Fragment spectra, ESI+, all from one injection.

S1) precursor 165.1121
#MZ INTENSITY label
148.0758 3
147.0804 2
137.0362 7
136.0758 5
133.0859 6 C6H13O3+ loss of CH4O
127.0156 39
123.0807 2
119.0857 4
109.0763 4
103.0757 100 C5H11O2+ from *CCOCCOC
89.0602 39 C4H9O2+ loss of C3H8O2
87.0447 2
ID: Likely Triethylene glycol monomethyl ether, COCCOCCOCCO (C7H16O4, [M+H]+). Observed at 119 s.
Ranked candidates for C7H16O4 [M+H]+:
  Triethylene glycol monomethyl ether, COCCOCCOCCO, p=0.70
  not listed, p=0.30

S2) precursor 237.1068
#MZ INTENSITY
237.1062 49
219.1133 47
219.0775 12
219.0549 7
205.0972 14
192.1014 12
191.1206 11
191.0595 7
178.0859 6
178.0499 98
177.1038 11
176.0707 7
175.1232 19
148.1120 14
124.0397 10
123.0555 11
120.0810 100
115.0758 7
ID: Ion formula C7H14N6NaO2+; adduct and structure open. Another ion of the same compound would help confirm this. Observed at 115 s.

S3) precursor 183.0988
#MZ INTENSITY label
183.0987 3 C6H11N6O+ (precursor)
165.1022 3
159.9690 6
153.0882 100
151.0727 91
141.9586 7
131.9743 11
113.9639 38
111.0668 6 C4H7N4+ loss of C2H4N2O
90.9482 3
84.0562 3
ID: Tentative composition C6H11N6O+. Another ion of the same compound would help confirm this. Observed at 117 s.

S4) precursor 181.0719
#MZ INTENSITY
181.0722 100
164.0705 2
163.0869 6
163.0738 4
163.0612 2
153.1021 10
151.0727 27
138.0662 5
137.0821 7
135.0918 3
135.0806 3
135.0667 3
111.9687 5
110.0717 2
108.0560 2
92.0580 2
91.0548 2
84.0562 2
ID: C7H9N4O2+; most likely C7H8N4O2 as [M+H]+. No structure assigned. Observed at 114 s.

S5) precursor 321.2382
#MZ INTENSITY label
321.2381 90 C15H33N2O5+ (precursor)
289.1149 2
276.1805 28 C13H26NO5+ loss of C2H7N
183.0992 5
181.0976 3
180.1015 2
167.0820 2
153.0885 5
151.0728 7
139.0729 4
114.0916 9 C6H12NO+
86.0970 100 C5H12N+
ID: Tentative composition C15H33N2O5+. Observed at 115 s.

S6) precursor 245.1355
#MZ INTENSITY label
227.1246 5 C8H15N6O2+ loss of H2O
213.1092 7 C7H13N6O2+ loss of CH4O
195.0987 23 C7H11N6O+ loss of CH6O2
183.0988 4 C6H11N6O+ loss of C2H6O2
181.0831 4
165.0882 50 C6H9N6+ loss of C2H8O3
163.0725 5 C6H7N6+ loss of C2H10O3
151.0725 100
ID: Tentative composition C8H17N6O3+. A better scan would help confirm this. Observed at 118 s.
Ranked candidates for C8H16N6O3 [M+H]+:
  COCNc1nc(NCO)nc(NCOC)n1, p=0.25
  COCN(COC)c1nc(N)nc(NCO)n1, p=0.11
  not listed, p=0.64

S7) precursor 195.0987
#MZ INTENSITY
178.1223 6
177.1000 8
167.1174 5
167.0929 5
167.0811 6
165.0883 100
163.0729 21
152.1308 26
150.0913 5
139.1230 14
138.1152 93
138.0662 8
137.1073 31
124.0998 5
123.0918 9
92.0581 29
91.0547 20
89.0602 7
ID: Tentative composition C9H16NaO3+. This spectrum alone may not be enough to confirm it. Observed at 122 s.

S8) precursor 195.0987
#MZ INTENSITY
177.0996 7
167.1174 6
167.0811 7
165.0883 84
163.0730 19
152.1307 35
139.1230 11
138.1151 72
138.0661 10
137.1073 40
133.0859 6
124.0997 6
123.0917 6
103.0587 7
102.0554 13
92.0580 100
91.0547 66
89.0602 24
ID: Tentative composition C9H16NaO3+. This spectrum alone may not be enough to confirm it. Observed at 116 s.

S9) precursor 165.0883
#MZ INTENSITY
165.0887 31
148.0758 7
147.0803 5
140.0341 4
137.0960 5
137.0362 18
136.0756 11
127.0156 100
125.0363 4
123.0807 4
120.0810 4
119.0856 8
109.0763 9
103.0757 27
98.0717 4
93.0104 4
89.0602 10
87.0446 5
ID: By mass alone: 136.0756 C8H10NO+, 109.0763 C6H9N2+, 103.0757 C5H11O2+, 89.0602 C4H9O2+. No confident formula. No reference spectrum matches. Observed at 117 s.

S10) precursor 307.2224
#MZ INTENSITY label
307.2229 89 C14H31N2O5+ (precursor)
289.1779 4
289.1206 5
262.1649 27 C12H24NO5+ loss of C2H7N
235.2014 8 C11H27N2O3+ loss of C3H4O2
190.1435 6 C9H20NO3+
139.0730 3
114.0916 7 C6H12NO+
112.0759 3
95.0496 2
86.0970 100 C5H12N+
ID: Tentative composition C14H31N2O5+. Observed at 116 s.

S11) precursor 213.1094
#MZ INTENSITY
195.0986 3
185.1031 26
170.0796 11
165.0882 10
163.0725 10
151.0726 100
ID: No confident formula. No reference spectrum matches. Observed at 120 s.

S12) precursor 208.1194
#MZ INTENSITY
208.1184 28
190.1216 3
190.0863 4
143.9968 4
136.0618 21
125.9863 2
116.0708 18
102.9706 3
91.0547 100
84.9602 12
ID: By mass alone: 136.0618 C5H6N5+, 116.0708 C5H10NO2+. Possible markers: 136.0618 (protonated adenine). Tentative formulas, best first: C9H14N5O+ (46% of fragment height). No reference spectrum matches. Observed at 118 s.

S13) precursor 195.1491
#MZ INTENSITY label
195.1490 100 C11H19N2O+ (precursor)
178.1224 1 C11H16NO+ loss of NH3
177.0997 2
167.1174 1 C9H15N2O+ loss of C2H4
167.0928 1
167.0812 2
165.0883 26
163.0729 5
152.1307 6
139.1229 4 C8H15N2+ loss of C3H4O
138.1151 24
138.0662 2
137.1073 8 C8H13N2+ loss of C3H6O
124.0997 1
123.0918 2 C7H11N2+ loss of C4H8O
92.0580 8
91.0547 5 C7H7+
89.0601 2
ID: Tentative composition C11H19N2O+. This spectrum alone may not be enough to confirm it. Observed at 121 s.

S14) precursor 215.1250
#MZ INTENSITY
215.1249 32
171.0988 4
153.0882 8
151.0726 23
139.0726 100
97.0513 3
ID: Tentatively 2-N,4-N-bis(methoxymethyl)-1,3,5-triazine-2,4,6-triamine, COCNc1nc(N)nc(NCOC)n1 or a related isomer (C7H14N6O2, [M+H]+). Observed at 117 s.
Ranked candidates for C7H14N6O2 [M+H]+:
  2-N,2-N-bis(methoxymethyl)-1,3,5-triazine-2,4,6-triamine, COCN(COC)c1nc(N)nc(N)n1, p=0.30
  2-N,4-N-bis(methoxymethyl)-1,3,5-triazine-2,4,6-triamine, COCNc1nc(N)nc(NCOC)n1, p=0.30
  not listed, p=0.40

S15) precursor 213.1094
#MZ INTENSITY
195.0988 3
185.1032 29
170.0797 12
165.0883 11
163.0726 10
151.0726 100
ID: Tentative formulas, best first: C9H18NaO4+ (61% of fragment height). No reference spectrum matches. Observed at 114 s.

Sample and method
Source given for the study: environmental samples
Mass spectrometer: Q Exactive
Preparation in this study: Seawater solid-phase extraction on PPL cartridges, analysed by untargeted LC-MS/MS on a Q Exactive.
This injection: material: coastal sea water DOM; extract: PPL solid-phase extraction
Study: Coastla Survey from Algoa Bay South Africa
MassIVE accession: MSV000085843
